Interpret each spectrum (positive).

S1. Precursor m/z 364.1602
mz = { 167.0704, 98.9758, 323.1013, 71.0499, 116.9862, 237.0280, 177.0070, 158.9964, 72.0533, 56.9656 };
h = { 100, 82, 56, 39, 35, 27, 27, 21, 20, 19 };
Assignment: Best ion formula, uncertain: C15H26NO9+. Some main peaks are unassigned, so the spectrum may be mixed. CE 27.5.

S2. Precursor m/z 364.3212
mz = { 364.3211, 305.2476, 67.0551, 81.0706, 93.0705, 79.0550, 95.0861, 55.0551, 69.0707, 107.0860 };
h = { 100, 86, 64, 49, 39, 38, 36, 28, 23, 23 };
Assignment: Ion C23H42NO2+, likely [M]+ of C23H42NO2; structure open. Class: Organonitrogen compounds. Estimated probability 0.85. CE 27.5.
Annotated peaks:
- 55.0551 = C4H7+
- 67.0551 = C5H7+
- 69.0707 = C5H9+
- 79.0550 = C6H7+
- 81.0706 = C6H9+
- 93.0705 = C7H9+
- 95.0861 = C7H11+
- 107.0860 = C8H11+
- 305.2476 = C20H33O2+ (loss of C3H9N)
- 364.3211 = precursor

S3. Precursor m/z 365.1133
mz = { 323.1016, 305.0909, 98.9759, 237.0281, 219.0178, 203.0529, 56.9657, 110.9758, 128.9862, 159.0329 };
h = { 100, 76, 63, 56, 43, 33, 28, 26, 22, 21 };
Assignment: Reads as calcium adduct ion (CaC13H25O9+). Estimated probability 0.72. CE 27.5.

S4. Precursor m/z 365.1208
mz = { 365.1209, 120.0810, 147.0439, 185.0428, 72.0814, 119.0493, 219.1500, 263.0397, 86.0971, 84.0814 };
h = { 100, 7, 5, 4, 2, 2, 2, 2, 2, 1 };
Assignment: Fragments with one fitting formula: 120.0810 C8H10N+, 86.0971 C5H12N+, 84.0814 C5H10N+, 72.0814 C4H10N+. Commonly read as 120.0810 (phenylalanine immonium), 86.0971 (leucine or isoleucine immonium), 84.0814 (lysine or pipecolate immonium), though other structures fit. No confident formula. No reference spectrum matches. CE 27.5.

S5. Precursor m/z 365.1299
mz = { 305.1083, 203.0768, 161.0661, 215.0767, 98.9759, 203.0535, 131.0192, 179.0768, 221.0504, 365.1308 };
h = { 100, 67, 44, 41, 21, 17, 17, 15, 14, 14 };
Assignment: Mass differences fit C2H4O2 to 305.1083, C6H10O5 to 203.0768. No confident formula. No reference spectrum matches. CE 27.5.

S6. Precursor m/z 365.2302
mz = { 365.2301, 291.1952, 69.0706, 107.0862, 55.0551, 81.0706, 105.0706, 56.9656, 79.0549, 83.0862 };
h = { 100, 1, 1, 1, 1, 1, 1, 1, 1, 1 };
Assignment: Best ion formula, uncertain: C19H34NaO5+. Estimated probability 0.59. CE 27.5.
Annotated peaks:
- 55.0551 = C4H7+
- 69.0706 = C5H9+
- 79.0549 = C6H7+
- 81.0706 = C6H9+
- 83.0862 = C6H11+
- 105.0706 = C8H9+
- 107.0862 = C8H11+
- 365.2301 = precursor

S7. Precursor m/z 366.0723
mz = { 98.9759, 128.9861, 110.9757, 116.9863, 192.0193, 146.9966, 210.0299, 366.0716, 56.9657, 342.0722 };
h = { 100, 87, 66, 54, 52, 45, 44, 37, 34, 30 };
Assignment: No confident formula. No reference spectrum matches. CE 27.5.

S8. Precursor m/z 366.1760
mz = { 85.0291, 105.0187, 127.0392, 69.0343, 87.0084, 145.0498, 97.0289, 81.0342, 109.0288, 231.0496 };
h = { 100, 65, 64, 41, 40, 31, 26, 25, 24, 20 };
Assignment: Tentatively CCC=CCCOC1OC(COC(=O)CC(=O)O)C(O)C(O)C1O or a related isomer (C15H24O9, [M+NH4]+). Estimated probability 0.51. CE 27.5.
Annotated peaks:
- 69.0343 = C4H5O+
- 81.0342 = C5H5O+
- 85.0291 = C4H5O2+
- 87.0084 = C3H3O3+
- 97.0289 = C5H5O2+
- 105.0187 = C3H5O4+
- 109.0288 = C6H5O2+
- 127.0392 = C6H7O3+
- 145.0498 = C6H9O4+
Structure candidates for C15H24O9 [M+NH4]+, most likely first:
- 0.43 CCC=CCCOC1OC(COC(=O)CC(=O)O)C(O)C(O)C1O
- 0.57 other

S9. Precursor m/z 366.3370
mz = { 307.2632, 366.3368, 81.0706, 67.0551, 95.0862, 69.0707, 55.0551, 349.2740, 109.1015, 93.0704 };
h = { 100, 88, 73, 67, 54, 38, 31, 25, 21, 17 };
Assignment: A weak lead: FA 18:2 ester of choline, C23H44NO2, [M]+. Estimated probability 0.63. CE 27.5.
Annotated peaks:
- 55.0551 = C4H7+
- 67.0551 = C5H7+
- 69.0707 = C5H9+
- 81.0706 = C6H9+
- 93.0704 = C7H9+
- 95.0862 = C7H11+
- 109.1015 = C8H13+
- 307.2632 = C20H35O2+ (loss of C3H9N)
- 366.3368 = precursor

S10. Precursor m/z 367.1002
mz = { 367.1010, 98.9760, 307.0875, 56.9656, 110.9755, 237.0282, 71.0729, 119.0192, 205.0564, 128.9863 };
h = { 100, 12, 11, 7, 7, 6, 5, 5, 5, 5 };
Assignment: No confident formula. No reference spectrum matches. CE 27.5.

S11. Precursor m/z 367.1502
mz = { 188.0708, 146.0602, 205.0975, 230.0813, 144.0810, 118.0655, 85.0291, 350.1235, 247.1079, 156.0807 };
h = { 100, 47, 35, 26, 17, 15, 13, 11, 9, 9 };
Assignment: Tentatively 1-beta-D-Glucopyranosyl-L-tryptophan, NC(Cc1cn(C2OC(CO)C(O)C(O)C2O)c2ccccc12)C(=O)O or a related isomer (C17H22N2O7, [M+H]+). Estimated probability 0.60. CE 27.5.
Annotated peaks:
- 85.0291 = C4H5O2+
- 118.0655 = C8H8N+
- 144.0810 = C10H10N+
- 146.0602 = C9H8NO+
- 156.0807 = C11H10N+
- 188.0708 = C11H10NO2+
- 205.0975 = C11H13N2O2+
- 230.0813 = C13H12NO3+
- 247.1079 = C13H15N2O3+
- 350.1235 = C17H20NO7+ (loss of NH3)
Structure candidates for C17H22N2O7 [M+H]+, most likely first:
- 0.29 Tryptophan 2-C-mannoside, NC(Cc1c(C2OC(CO)C(O)C(O)C2O)[nH]c2ccccc12)C(=O)O
- 0.09 1-beta-D-Glucopyranosyl-L-tryptophan, NC(Cc1cn(C2OC(CO)C(O)C(O)C2O)c2ccccc12)C(=O)O
- 0.04 NC(Cc1c[nH]c2ccccc12)C(=O)OC1C(O)OC(CO)C(O)C1O
- 0.58 other

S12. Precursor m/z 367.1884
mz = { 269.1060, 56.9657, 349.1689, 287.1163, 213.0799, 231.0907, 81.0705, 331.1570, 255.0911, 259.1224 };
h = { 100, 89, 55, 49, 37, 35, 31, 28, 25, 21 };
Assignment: Reads as metal adduct ion. Estimated probability 0.54. CE 27.5.

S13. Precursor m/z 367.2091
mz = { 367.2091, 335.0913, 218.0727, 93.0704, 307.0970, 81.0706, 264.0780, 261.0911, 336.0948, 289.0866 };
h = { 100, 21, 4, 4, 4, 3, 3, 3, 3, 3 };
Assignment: Best ion formula, uncertain: C18H32NaO6+. The call may need more than this one scan. CE 27.5.

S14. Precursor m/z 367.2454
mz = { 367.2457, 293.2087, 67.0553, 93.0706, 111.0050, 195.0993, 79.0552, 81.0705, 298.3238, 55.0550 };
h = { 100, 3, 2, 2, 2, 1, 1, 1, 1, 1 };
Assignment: Ion C19H36NaO5+, likely [M+Na]+ of C19H36O5; structure open. Estimated probability 0.74. CE 27.5.
Annotated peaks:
- 55.0550 = C4H7+
- 67.0553 = C5H7+
- 79.0552 = C6H7+
- 81.0705 = C6H9+
- 93.0706 = C7H9+
- 111.0050 = C3H4NaO3+
- 195.0993 = C9H16NaO3+
- 293.2087 = C16H30NaO3+ (loss of C3H6O2)
- 367.2457 = precursor
Structure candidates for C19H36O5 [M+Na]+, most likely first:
- 0.13 bempedoic acid, CC(C)(CCCCCC(O)CCCCCC(C)(C)C(=O)O)C(=O)O
- 0.87 other

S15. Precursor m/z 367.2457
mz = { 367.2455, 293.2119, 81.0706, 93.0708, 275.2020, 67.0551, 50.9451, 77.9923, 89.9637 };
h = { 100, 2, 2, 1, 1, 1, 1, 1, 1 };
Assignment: Best ion formula, uncertain: C19H36NaO5+. Estimated probability 0.66. CE 27.5.
Annotated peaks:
- 67.0551 = C5H7+
- 81.0706 = C6H9+
- 93.0708 = C7H9+
- 275.2020 = C18H27O2+ (loss of CH9NaO3)
- 293.2119 = C18H29O3+ (loss of CH7NaO2)
- 367.2455 = precursor
Structure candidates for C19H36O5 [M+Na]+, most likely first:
- 0.30 bempedoic acid, CC(C)(CCCCCC(O)CCCCCC(C)(C)C(=O)O)C(=O)O
- 0.70 other

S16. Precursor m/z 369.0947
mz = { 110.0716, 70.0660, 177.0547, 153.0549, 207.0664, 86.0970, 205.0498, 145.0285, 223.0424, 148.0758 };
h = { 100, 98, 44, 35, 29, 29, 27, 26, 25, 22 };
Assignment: Fragments with one fitting formula: 153.0549 C8H9O3+, 110.0716 C5H8N3+, 86.0970 C5H12N+. Commonly read as 110.0716 (histidine immonium), 86.0970 (leucine or isoleucine immonium), though other structures fit. No confident formula. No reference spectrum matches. CE 27.5.

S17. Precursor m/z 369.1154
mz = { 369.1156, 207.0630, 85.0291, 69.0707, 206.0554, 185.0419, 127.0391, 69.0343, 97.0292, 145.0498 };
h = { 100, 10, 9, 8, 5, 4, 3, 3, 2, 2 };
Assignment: Mass differences fit C6H10O5 to 207.0630. Fragments with one fitting formula: 145.0498 C6H9O4+, 127.0391 C6H7O3+, 85.0291 C4H5O2+. No confident formula. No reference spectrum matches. CE 27.5.

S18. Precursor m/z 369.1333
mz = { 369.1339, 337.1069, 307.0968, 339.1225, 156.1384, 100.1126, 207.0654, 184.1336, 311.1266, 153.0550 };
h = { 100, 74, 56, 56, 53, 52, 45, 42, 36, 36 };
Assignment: Best ion formula, uncertain: C21H21O6+. Estimated probability 0.65. CE 27.5.
Annotated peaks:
- 153.0550 = C8H9O3+
- 207.0654 = C11H11O4+
- 307.0968 = C19H15O4+ (loss of C2H6O2)
- 337.1069 = C20H17O5+ (loss of CH4O)
- 339.1225 = C20H19O5+ (loss of CH2O)
- 369.1339 = precursor

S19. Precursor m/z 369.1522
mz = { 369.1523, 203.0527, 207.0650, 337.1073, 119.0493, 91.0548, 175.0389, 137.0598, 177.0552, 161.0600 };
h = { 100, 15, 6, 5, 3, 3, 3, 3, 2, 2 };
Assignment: Best ion formula, uncertain: C16H26NaO8+. Estimated probability 0.89. CE 27.5.
Annotated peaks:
- 91.0548 = C7H7+
- 119.0493 = C8H7O+
- 137.0598 = C8H9O2+
- 161.0600 = C10H9O2+
- 175.0389 = C10H7O3+
- 177.0552 = C10H9O3+
- 203.0527 = C6H12NaO6+
- 369.1523 = precursor

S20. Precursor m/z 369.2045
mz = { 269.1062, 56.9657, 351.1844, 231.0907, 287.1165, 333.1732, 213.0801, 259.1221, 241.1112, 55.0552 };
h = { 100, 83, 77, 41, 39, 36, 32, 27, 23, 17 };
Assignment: Reads as metal adduct ion. Estimated probability 0.53. CE 27.5.

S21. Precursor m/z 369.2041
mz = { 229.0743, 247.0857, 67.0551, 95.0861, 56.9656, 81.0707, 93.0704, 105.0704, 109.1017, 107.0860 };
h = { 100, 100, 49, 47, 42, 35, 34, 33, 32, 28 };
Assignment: Fragments with one fitting formula: 109.1017 C8H13+, 107.0860 C8H11+, 105.0704 C8H9+, 95.0861 C7H11+, 93.0704 C7H9+. No confident formula. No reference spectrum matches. CE 27.5.

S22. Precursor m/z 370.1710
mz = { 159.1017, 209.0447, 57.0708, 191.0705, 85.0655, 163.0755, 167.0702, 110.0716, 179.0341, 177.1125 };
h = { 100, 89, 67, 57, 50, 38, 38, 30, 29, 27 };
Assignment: Best ion formula, uncertain: C14H28NO10+. Estimated probability 0.60. CE 27.5.
Annotated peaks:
- 57.0708 = C4H9+
- 85.0655 = C5H9O+
- 159.1017 = C8H15O3+
- 163.0755 = C10H11O2+
- 167.0702 = C9H11O3+
- 177.1125 = C8H17O4+
- 179.0341 = C9H7O4+
- 191.0705 = C11H11O3+

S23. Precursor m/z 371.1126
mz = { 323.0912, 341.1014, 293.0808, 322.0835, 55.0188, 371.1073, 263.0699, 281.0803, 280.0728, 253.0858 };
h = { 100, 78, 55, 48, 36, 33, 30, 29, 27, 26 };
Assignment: Ion C20H19O7+, likely [M+H]+ of C20H18O7; structure open. Estimated probability 0.79. CE 27.5.
Annotated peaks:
- 55.0188 = C3H3O+
- 253.0858 = C16H13O3+
- 280.0728 = C17H12O4+•
- 293.0808 = C18H13O4+ (loss of C2H6O3)
- 322.0835 = C19H14O5+•
- 323.0912 = C19H15O5+ (loss of CH4O2)

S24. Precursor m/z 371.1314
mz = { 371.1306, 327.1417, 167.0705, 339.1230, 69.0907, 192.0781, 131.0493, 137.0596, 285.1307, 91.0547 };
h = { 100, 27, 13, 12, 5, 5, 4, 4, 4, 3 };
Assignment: Mass differences fit CO2 to 327.1417, C3H2O3 to 285.1307. Fragments with one fitting formula: 91.0547 C7H7+. No confident formula. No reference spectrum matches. CE 27.5.

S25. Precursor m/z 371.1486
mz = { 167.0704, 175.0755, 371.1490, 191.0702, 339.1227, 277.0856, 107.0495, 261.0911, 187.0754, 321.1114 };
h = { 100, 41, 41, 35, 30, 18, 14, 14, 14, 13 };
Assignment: Best ion formula, uncertain: C21H23O6+. Estimated probability 0.81. CE 27.5.
Annotated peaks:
- 107.0495 = C7H7O+
- 167.0704 = C9H11O3+
- 175.0755 = C11H11O2+
- 187.0754 = C12H11O2+
- 191.0702 = C11H11O3+
- 261.0911 = C18H13O2+
- 277.0856 = C18H13O3+ (loss of C3H10O3)
- 339.1227 = C20H19O5+ (loss of CH4O)
- 371.1490 = precursor
Structure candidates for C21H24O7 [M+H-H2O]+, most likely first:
- 0.11 Simulanol, COc1cc(C2Oc3c(OC)cc(C=CCO)cc3C2CO)cc(OC)c1O
- 0.89 other

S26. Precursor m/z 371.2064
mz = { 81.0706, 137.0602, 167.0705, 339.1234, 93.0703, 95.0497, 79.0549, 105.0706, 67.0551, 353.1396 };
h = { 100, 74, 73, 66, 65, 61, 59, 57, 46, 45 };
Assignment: Best ion formula, uncertain: C19H31O7+. Estimated probability 0.83. CE 27.5.
Annotated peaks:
- 67.0551 = C5H7+
- 79.0549 = C6H7+
- 81.0706 = C6H9+
- 93.0703 = C7H9+
- 95.0497 = C6H7O+
- 105.0706 = C8H9+
- 137.0602 = C8H9O2+
- 167.0705 = C9H11O3+

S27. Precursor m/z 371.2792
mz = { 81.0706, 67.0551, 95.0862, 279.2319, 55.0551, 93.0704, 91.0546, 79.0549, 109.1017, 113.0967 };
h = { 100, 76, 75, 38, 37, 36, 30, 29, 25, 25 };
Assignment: Ion C21H39O5+, likely [M+H]+ of C21H38O5; structure open. Estimated probability 0.72. CE 27.5.
Annotated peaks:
- 55.0551 = C4H7+
- 67.0551 = C5H7+
- 79.0549 = C6H7+
- 81.0706 = C6H9+
- 91.0546 = C7H7+
- 93.0704 = C7H9+
- 95.0862 = C7H11+
- 109.1017 = C8H13+
- 113.0967 = C7H13O+
- 279.2319 = C18H31O2+ (loss of C3H8O3)

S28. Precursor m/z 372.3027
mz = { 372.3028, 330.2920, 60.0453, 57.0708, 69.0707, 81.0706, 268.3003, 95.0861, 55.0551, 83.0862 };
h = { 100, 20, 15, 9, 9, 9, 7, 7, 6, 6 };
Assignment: Mass differences fit C2H2O to 330.2920. Fragments with one fitting formula: 95.0861 C7H11+, 83.0862 C6H11+, 81.0706 C6H9+. No confident formula. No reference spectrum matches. CE 27.5.

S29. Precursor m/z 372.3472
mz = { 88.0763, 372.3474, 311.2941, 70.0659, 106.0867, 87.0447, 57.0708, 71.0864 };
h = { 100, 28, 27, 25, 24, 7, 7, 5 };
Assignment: Ion C22H46NO3+, likely [M+H]+ of C22H45NO3; structure open. Class: Fatty Acyls. Estimated probability 0.90. CE 27.5.
Annotated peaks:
- 57.0708 = C4H9+
- 70.0659 = C4H8N+
- 71.0864 = C5H11+
- 87.0447 = C4H7O2+
- 88.0763 = C4H10NO+
- 106.0867 = C4H12NO2+
- 372.3474 = precursor
Structure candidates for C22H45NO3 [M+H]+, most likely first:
- 0.30 N,N-bis(2-hydroxyethyl)octadecanamide, CCCCCCCCCCCCCCCCCC(=O)N(CCO)CCO
- 0.07 2-(2-hydroxyethylamino)ethyl octadecanoate, CCCCCCCCCCCCCCCCCC(=O)OCCNCCO
- 0.63 other

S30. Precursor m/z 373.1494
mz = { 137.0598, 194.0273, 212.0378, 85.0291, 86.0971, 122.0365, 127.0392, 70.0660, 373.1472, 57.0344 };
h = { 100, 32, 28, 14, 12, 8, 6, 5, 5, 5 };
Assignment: Fragments with one fitting formula: 127.0392 C6H7O3+, 86.0971 C5H12N+, 85.0291 C4H5O2+. No confident formula. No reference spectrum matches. CE 27.5.

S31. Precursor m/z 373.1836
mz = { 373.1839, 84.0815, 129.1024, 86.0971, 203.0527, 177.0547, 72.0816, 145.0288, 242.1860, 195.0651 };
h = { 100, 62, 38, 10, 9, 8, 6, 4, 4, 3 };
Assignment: Fragments with one fitting formula: 129.1024 C6H13N2O+, 86.0971 C5H12N+, 84.0815 C5H10N+. Commonly read as 86.0971 (leucine or isoleucine immonium), 84.0815 (lysine or pipecolate immonium), though other structures fit. Formula candidates: C14H25N6O6+ (score 0.11, explains 86%). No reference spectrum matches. CE 27.5.

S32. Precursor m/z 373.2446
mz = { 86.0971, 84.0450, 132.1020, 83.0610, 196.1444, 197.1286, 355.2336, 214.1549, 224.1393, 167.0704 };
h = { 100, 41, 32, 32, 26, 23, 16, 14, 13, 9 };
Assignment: Tentatively Gln-Leu-Ile, CCC(C)C(NC(=O)C(CC(C)C)NC(=O)C(N)CCC(N)=O)C(=O)O or a related isomer (C17H32N4O5, [M+H]+). Estimated probability 0.52. CE 27.5.
Annotated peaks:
- 83.0610 = C4H7N2+
- 84.0450 = C4H6NO+
- 86.0971 = C5H12N+
- 132.1020 = C6H14NO2+
- 167.0704 = C9H11O3+
- 196.1444 = C10H18N3O+
- 197.1286 = C10H17N2O2+
- 214.1549 = C10H20N3O2+
- 224.1393 = C11H18N3O2+
Structure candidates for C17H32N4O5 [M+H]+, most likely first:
- 0.08 Gln-Ile-Leu, CCC(C)C(NC(=O)C(N)CCC(N)=O)C(=O)NC(CC(C)C)C(=O)O
- 0.05 Gln-Leu-Ile, CCC(C)C(NC(=O)C(CC(C)C)NC(=O)C(N)CCC(N)=O)C(=O)O
- 0.05 Gln-Leu-Leu, CC(C)CC(NC(=O)C(CC(C)C)NC(=O)C(N)CCC(N)=O)C(=O)O
- 0.82 other

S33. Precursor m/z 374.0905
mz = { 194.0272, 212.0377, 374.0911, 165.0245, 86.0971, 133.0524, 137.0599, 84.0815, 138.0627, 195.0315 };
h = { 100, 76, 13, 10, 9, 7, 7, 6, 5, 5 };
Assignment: Best ion formula, uncertain: C15H20NO8S+. Estimated probability 0.82. CE 27.5.
Annotated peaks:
- 84.0815 = C5H10N+
- 86.0971 = C5H12N+
- 137.0599 = C8H9O2+
- 194.0272 = C9H8NO2S+
- 212.0377 = C9H10NO3S+
- 374.0911 = precursor

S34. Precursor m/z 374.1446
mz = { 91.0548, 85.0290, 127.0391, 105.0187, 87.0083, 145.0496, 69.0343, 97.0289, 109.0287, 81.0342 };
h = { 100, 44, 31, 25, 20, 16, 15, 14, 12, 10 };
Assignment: Tentatively O=C(O)CC(=O)OCC1OC(OCc2ccccc2)C(O)C(O)C1O or a related isomer (C16H20O9, [M+NH4]+). Estimated probability 0.56. CE 27.5.
Annotated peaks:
- 69.0343 = C4H5O+
- 81.0342 = C5H5O+
- 85.0290 = C4H5O2+
- 87.0083 = C3H3O3+
- 91.0548 = C7H7+
- 97.0289 = C5H5O2+
- 105.0187 = C3H5O4+
- 109.0287 = C6H5O2+
- 127.0391 = C6H7O3+
- 145.0496 = C6H9O4+
Structure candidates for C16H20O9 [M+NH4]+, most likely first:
- 0.56 O=C(O)CC(=O)OCC1OC(OCc2ccccc2)C(O)C(O)C1O
- 0.44 other

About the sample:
Organism listed for the study: Platycodon grandiflorus
MS platform: Q Exactive
Title: Reference metabolome of Platycodon grandiflorus, several tissues, redundant spectra removed
